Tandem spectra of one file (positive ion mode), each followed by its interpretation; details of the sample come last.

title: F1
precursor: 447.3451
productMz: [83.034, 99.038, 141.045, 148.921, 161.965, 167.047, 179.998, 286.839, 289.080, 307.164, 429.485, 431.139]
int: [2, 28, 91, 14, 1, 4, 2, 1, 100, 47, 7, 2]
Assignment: Best ion formula, uncertain: C28H47O4+. A better scan would help confirm this. Some main peaks are unassigned, so the spectrum may be mixed. Retention time: 56.7 min.

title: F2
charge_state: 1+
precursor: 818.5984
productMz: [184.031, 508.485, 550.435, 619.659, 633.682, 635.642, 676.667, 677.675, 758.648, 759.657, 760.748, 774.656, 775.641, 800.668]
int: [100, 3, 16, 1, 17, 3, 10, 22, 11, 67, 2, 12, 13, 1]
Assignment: Best ion formula, uncertain: C46H86NNaO7P+. This ion alone may not settle the call. Some main peaks are unassigned, so the spectrum may be mixed. Retention time: 56.8 min.

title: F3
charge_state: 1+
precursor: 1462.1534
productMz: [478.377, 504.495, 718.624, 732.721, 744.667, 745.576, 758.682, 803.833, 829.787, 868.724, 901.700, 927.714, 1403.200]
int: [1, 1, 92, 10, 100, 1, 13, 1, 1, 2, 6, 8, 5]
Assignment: Best ion formula, uncertain: C80H164N2NaO14P2+. This ion alone may not settle the call. Some main peaks are unassigned, so the spectrum may be mixed. Retention time: 56.8 min.

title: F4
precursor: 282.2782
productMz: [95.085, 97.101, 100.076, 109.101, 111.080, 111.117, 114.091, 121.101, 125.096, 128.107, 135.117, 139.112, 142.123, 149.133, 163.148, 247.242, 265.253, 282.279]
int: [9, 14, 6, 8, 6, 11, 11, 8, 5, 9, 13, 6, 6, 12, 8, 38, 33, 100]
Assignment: Tentatively the lipid FA 18:1 amide (C18H35NO, [M+H]+). Retention time: 56.9 min.
Assigned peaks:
  282.279 precursor
  265.253 C18H33O+
  247.242 C18H31+
  149.133 C11H17+
  142.123 C8H16NO+
  139.112 C9H15O+
  135.117 C10H15+
  128.107 C7H14NO+
  125.096 C8H13O+
  121.101 C9H13+
  114.091 C6H12NO+
  111.117 C8H15+
  111.080 C7H11O+
  109.101 C8H13+
  100.076 C5H10NO+
  97.101 C7H13+
  95.085 C7H11+

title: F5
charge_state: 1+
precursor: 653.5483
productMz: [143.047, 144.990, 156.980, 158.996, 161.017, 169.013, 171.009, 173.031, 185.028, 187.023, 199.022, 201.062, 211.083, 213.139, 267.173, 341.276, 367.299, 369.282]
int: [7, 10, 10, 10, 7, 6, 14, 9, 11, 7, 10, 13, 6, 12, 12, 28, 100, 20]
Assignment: Composition C43H73O4+; not identified further. A better scan would help confirm this. Retention time: 56.9 min.

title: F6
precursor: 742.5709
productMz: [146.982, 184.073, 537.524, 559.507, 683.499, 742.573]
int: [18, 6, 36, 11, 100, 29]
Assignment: Ion C40H82NNaO7P+, likely [M+Na]+ of C40H82NO7P; structure open. Likely class: Glycerophospholipids. Retention time: 57.0 min.
Assigned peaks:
  742.573 precursor
  683.499 C37H73NaO7P+
  537.524 C35H69O3+
  146.982 C2H5NaO4P+

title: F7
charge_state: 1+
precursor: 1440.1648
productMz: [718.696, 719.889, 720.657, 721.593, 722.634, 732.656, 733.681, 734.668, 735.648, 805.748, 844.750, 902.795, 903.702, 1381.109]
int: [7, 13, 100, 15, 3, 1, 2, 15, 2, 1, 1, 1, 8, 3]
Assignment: Best ion formula, uncertain: C80H165N2O14P2+. This ion alone may not settle the call. Some main peaks are unassigned, so the spectrum may be mixed. Retention time: 57.1 min.

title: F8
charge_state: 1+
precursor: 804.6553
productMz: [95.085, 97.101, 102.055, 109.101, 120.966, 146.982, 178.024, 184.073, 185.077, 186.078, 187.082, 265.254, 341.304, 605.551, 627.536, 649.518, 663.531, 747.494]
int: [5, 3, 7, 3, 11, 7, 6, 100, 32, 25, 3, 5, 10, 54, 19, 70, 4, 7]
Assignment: By mass alone: 102.055 C4H8NO2+, 95.085 C7H11+. Retention time: 57.2 min.

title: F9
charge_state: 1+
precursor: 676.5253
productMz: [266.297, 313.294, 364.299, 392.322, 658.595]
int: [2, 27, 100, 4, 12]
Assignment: Lipid PE O-32:1 (C37H74NO7P, [M+H]+); chains and positions are not fixed. A better scan would help confirm this. Retention time: 57.2 min.

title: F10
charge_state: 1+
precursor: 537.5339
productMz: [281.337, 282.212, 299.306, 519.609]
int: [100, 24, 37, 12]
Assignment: Composition C34H69N2O2+; not identified further. A better scan would help confirm this. Some main peaks are unassigned, so the spectrum may be mixed. Retention time: 57.3 min.

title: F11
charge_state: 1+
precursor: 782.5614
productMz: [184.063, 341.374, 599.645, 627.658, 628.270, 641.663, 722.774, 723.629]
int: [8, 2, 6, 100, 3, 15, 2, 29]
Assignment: Composition C42H82NNaO8P+; not identified further. A better scan would help confirm this. Some main peaks are unassigned, so the spectrum may be mixed. Retention time: 57.3 min.

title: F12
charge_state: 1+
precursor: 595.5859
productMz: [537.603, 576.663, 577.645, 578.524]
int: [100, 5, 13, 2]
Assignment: Reads as inorganic or metal-containing ion. Retention time: 57.4 min.

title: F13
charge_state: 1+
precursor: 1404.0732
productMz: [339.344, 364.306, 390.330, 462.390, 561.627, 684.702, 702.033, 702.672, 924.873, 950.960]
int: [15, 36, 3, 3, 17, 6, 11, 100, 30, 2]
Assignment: Best ion formula, uncertain: C78H153N2O14P2+. This ion alone may not settle the call. Some main peaks are unassigned, so the spectrum may be mixed. Retention time: 57.5 min.

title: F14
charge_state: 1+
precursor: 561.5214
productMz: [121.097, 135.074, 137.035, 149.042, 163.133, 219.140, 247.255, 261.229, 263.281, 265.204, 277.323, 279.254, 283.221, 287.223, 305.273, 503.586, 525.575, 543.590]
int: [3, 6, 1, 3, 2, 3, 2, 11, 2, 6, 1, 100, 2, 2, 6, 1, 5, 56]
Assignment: Best ion formula, uncertain: C37H69O3+. A better scan would help confirm this. Some main peaks are unassigned, so the spectrum may be mixed. Retention time: 57.5 min.

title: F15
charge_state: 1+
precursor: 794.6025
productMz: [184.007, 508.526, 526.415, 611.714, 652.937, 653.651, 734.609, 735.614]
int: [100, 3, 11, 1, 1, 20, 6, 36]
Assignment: Best ion formula, uncertain: C46H85NO7P+. A better scan would help confirm this. Retention time: 57.6 min.

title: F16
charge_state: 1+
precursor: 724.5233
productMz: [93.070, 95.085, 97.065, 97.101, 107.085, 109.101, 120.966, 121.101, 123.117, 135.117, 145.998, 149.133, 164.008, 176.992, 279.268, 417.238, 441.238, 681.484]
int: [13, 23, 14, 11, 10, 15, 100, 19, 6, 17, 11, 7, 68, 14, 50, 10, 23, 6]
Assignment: Composition C39H76NNaO7P+; not identified further. Retention time: 57.6 min.
Assigned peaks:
  681.484 C37H71NaO7P+
  441.238 C21H39NaO6P+
  417.238 C19H39NaO6P+
  279.268 C19H35O+
  176.992 C3H7NaO5P+
  164.008 C2H8NNaO4P+
  149.133 C11H17+
  145.998 C2H6NNaO3P+
  135.117 C10H15+
  123.117 C9H15+
  121.101 C9H13+
  109.101 C8H13+
  107.085 C8H11+
  97.101 C7H13+
  97.065 C6H9O+
  95.085 C7H11+
  93.070 C7H9+

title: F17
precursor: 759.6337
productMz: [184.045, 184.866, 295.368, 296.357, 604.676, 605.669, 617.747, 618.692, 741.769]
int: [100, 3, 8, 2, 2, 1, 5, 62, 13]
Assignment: Best ion formula, uncertain: C43H88N2O6P+. A better scan would help confirm this. Retention time: 57.7 min.

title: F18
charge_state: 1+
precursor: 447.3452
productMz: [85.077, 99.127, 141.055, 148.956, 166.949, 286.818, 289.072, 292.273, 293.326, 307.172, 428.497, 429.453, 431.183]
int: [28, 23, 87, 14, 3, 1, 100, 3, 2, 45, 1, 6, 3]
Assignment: By mass alone: 141.055 C7H9O3+, 85.077 C4H9N2+. Retention time: 57.8 min.

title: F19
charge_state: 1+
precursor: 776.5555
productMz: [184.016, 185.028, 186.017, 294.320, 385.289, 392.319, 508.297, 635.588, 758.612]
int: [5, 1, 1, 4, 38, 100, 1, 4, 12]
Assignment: Best ion formula, uncertain: C45H79NO7P+. Likely class: Glycerophospholipids. A better scan would help confirm this. Retention time: 57.8 min.
Assigned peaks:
  385.289 C29H37+
  184.016 C7H7NO3P+

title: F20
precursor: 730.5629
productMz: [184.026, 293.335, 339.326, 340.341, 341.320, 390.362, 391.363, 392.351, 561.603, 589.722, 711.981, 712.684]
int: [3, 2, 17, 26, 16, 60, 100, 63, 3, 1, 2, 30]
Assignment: Best ion formula, uncertain: C41H79NO7P+. The selected precursor is its M+2 isotope peak. Retention time: 57.8 min.

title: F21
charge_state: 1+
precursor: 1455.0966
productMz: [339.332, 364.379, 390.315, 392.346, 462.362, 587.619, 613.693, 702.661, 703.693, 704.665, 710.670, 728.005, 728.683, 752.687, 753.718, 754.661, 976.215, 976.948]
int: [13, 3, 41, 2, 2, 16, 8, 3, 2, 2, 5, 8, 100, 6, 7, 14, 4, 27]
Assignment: Best ion formula, uncertain: C79H158NO17P2+. Some main peaks are unassigned, so the spectrum may be mixed. Retention time: 57.9 min.

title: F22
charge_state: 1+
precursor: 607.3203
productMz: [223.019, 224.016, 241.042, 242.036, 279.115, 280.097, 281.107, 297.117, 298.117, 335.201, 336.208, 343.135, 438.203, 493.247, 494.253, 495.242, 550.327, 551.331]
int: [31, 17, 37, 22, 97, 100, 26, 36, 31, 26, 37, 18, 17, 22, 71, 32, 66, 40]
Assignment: Best ion formula, uncertain: C33H51O6P2+. The selected precursor is its M+2 isotope peak. Retention time: 57.9 min.

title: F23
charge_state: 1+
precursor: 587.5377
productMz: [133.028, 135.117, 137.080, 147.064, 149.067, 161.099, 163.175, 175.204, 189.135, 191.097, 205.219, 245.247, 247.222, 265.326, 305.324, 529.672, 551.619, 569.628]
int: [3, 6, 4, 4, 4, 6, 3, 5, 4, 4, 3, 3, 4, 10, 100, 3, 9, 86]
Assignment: Best ion formula, uncertain: C39H71O3+. A better scan would help confirm this. Some main peaks are unassigned, so the spectrum may be mixed. Retention time: 57.9 min.

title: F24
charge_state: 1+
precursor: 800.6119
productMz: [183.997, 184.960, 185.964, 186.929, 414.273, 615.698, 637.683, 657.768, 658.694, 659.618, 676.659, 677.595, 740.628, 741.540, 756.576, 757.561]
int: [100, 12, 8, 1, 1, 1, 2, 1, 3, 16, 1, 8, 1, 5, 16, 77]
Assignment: Best ion formula, uncertain: C45H87NO8P+. A better scan would help confirm this. Some main peaks are unassigned, so the spectrum may be mixed. Retention time: 58.0 min.

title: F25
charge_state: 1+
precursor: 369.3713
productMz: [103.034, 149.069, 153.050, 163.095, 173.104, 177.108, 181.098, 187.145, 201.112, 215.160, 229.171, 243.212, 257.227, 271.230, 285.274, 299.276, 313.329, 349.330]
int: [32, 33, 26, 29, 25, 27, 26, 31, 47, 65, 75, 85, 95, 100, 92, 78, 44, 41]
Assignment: Best ion formula, uncertain: C24H49O2+. Some main peaks are unassigned, so the spectrum may be mixed. Retention time: 58.0 min.

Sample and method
Species: Homo sapiens
Acquired on: LTQ Orbitrap Velos
Treatment: MERS-CoV delta16 mutant infection
Time: 12 hours
Method: lipidomics, positive mode
Material: Calu-3 2B4 cells
Dataset: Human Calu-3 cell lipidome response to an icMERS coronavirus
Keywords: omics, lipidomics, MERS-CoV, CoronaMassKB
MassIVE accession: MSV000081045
